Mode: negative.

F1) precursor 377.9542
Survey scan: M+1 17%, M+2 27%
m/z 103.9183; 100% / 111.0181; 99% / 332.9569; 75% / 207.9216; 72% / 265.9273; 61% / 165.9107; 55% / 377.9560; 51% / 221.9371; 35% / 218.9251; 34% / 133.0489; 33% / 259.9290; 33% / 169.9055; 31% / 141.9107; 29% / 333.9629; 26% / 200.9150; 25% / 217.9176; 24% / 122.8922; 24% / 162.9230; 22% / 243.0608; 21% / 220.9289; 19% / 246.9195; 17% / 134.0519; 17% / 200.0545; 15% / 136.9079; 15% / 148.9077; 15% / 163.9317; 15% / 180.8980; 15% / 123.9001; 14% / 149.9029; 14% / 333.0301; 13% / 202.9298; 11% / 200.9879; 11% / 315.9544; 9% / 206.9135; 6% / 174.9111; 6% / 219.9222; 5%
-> Likely inorganic or metal-containing ion. (p = 0.80). It comes off at 4.0 min. Collision energy 30.

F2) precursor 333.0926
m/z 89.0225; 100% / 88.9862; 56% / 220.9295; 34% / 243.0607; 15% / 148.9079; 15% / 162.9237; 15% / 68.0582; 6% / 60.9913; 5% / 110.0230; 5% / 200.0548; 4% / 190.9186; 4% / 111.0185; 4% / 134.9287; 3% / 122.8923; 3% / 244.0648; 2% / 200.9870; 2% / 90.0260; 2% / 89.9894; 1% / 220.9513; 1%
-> Composition C12H17N2O9-; not identified further. This scan alone may not settle the call. Much of the strong signal is not assigned to this ion. The spectrum may be mixed. It comes off at 4.0 min. Collision energy 30.

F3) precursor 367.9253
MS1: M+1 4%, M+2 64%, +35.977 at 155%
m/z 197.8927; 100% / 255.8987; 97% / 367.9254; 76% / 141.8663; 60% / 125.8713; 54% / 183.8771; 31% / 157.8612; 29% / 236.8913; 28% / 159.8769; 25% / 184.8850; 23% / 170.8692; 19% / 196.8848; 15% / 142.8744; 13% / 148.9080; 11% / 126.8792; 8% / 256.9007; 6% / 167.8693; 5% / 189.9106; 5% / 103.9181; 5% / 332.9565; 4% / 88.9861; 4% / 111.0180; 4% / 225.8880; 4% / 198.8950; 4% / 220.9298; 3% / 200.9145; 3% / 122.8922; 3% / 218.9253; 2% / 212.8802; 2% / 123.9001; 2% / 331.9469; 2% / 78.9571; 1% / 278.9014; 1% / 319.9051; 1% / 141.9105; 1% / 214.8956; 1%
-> Likely inorganic or metal-containing ion. (p = 0.80). It comes off at 4.0 min. Collision energy 30.

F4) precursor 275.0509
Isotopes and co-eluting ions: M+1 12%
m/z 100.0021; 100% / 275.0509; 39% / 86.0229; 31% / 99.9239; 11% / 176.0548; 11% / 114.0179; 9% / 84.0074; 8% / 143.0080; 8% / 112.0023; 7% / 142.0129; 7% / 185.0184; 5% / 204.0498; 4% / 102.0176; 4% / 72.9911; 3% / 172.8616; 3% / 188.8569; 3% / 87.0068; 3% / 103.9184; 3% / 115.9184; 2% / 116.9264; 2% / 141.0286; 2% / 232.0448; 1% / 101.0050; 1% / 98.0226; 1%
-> Ion C9H11N2O8-, likely [M-H]- of C9H12N2O8; structure open. Much of the strong signal is not assigned to this ion. It comes off at 4.0 min. Collision energy 30.

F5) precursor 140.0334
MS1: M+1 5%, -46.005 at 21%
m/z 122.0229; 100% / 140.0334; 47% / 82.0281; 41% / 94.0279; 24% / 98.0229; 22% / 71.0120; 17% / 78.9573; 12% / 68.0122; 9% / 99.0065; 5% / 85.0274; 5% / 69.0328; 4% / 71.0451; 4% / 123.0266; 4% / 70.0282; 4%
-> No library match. No confident formula. Neutral losses: H2O to 122.0229, C2H2O to 98.0229, CH2O2 to 94.0279. It comes off at 4.0 min. Collision energy 30.

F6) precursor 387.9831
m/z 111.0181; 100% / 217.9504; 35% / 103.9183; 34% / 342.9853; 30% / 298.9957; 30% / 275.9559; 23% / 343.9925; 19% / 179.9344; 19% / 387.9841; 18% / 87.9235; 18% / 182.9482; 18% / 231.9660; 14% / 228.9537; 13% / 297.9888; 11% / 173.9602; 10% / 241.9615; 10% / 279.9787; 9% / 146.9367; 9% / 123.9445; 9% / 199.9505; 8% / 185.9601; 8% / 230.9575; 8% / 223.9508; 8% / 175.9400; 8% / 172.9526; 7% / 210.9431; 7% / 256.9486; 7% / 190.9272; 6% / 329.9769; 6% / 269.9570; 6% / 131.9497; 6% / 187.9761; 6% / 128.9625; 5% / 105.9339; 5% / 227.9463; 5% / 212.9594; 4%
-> Likely inorganic or metal-containing ion. (p = 0.80). It comes off at 4.0 min. Collision energy 30.

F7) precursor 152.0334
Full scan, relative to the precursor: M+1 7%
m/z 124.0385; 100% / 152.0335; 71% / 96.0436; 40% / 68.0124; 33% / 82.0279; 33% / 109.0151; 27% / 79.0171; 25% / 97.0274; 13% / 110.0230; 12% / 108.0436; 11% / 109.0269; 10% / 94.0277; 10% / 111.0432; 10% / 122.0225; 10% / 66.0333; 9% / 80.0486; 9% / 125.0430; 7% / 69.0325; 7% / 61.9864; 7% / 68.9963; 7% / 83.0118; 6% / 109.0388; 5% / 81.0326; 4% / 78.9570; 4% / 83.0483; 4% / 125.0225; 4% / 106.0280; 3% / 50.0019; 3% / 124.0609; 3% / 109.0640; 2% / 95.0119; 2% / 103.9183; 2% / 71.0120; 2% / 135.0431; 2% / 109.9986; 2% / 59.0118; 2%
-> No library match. No confident formula. Neutral losses: CO to 124.0385, C2H2O to 110.0230, HNCO to 109.0269, CO2 to 108.0436. It comes off at 4.0 min. Collision energy 30.

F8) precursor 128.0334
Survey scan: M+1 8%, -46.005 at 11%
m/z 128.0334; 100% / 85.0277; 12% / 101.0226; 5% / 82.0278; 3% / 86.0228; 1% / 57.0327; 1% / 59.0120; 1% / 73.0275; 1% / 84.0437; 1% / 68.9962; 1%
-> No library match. No confident formula. Neutral losses: HCN to 101.0226, HNCO to 85.0277, CH2O2 to 82.0278. It comes off at 4.0 min. Collision energy 30.

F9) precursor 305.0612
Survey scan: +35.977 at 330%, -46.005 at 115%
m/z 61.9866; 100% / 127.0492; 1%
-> Composition C10H13N2O9-; not identified further. Another ion of the same compound would help confirm this. Much of the strong signal is not assigned to this ion. It comes off at 4.0 min. Collision energy 30.

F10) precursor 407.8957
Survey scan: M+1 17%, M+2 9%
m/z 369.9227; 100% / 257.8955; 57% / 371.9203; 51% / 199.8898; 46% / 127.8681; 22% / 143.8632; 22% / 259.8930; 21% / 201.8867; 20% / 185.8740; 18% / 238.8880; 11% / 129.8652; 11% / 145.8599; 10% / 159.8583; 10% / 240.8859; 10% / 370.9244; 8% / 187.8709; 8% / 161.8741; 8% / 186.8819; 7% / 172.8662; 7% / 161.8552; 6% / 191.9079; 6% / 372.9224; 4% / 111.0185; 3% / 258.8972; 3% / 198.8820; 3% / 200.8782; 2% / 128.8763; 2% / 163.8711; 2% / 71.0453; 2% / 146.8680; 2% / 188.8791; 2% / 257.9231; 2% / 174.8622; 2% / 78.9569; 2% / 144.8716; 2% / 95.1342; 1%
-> Likely inorganic or metal-containing ion. (p = 0.80). It comes off at 4.1 min. Collision energy 30.

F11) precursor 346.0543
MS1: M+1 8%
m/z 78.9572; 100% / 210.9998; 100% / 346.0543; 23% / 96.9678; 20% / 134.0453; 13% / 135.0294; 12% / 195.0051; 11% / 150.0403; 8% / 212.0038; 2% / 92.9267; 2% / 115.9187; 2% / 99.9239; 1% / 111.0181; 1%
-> Composition C10H13N5O7P-; not identified further. It comes off at 4.2 min. Collision energy 30.

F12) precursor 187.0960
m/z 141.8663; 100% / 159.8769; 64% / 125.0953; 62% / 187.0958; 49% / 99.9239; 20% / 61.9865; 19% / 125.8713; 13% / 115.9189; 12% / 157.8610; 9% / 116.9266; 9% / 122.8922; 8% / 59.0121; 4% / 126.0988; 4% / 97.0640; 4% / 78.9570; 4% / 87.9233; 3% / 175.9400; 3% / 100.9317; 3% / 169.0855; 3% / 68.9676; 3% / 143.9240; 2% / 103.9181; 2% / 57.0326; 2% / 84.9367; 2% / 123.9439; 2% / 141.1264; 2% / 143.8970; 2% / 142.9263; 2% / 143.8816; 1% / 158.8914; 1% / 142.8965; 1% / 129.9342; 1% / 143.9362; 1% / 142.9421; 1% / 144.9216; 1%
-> Ion formula probably C9H15O4-. Much of the strong signal is not assigned to this ion. The spectrum may be mixed. It comes off at 4.3 min. Collision energy 30.

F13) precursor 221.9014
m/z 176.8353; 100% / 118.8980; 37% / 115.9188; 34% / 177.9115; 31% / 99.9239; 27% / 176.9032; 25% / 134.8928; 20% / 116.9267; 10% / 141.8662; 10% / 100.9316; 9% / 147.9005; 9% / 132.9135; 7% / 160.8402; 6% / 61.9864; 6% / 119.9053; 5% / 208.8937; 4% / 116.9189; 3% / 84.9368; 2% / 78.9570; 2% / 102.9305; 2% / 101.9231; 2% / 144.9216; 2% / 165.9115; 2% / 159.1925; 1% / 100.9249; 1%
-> Likely inorganic or metal-containing ion. (p = 0.80). It comes off at 4.3 min. Collision energy 30.

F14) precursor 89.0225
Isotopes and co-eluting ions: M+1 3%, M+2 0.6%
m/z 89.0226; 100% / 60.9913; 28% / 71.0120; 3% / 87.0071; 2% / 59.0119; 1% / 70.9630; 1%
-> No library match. No confident formula. Neutral losses: H2O to 71.0120, C2H4 to 60.9913. It comes off at 4.3 min. Collision energy 30.

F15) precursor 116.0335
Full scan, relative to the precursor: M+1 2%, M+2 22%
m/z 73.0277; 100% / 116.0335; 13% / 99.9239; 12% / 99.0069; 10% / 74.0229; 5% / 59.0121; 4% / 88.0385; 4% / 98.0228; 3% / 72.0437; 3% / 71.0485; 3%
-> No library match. No confident formula. Neutral losses: NH3 to 99.0069, HNCO to 73.0277. It comes off at 4.3 min. Collision energy 30.

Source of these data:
Sample origin: Homo sapiens
Preparation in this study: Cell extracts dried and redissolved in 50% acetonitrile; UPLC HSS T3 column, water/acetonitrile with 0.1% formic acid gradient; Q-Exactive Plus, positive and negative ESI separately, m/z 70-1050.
Sample: treatment: nicotinamide 10 mM for 6 h, then pyruvate deprivation; time: 72 h pyruvate deprivation; material: colorectal cancer cells; genotype: SIRT3 knockdown (shSIRT3); method: negative mode, HSS T3 reversed phase; strain: RKO
Study: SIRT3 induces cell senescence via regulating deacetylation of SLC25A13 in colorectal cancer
